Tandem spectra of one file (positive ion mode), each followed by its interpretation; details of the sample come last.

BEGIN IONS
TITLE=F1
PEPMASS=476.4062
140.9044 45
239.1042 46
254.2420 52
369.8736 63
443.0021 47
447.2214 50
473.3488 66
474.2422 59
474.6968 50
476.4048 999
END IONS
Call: Tentative composition C28H55NNaO3+. This ion alone may not settle the call. Retention time: 9.5 min.

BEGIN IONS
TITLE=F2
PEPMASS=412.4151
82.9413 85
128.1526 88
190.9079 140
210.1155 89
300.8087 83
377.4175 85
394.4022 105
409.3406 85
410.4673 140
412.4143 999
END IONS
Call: Tentative composition C26H54NO2+. Retention time: 9.6 min.

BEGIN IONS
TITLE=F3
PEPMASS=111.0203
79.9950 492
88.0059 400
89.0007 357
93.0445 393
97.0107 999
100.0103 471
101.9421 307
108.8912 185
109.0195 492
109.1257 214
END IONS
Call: Tentative composition C2H8O3P+. This scan alone may not settle the call. Some main peaks are unassigned, so the spectrum may be mixed. Retention time: 9.9 min.

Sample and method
Organism listed for the study: Homo sapiens
MS platform: maXis
Study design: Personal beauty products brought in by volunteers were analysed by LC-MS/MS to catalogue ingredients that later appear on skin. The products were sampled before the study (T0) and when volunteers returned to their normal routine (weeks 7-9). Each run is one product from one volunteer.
Method: UPLC-Q-TOF maXis positive mode
Material: personal beauty product
Data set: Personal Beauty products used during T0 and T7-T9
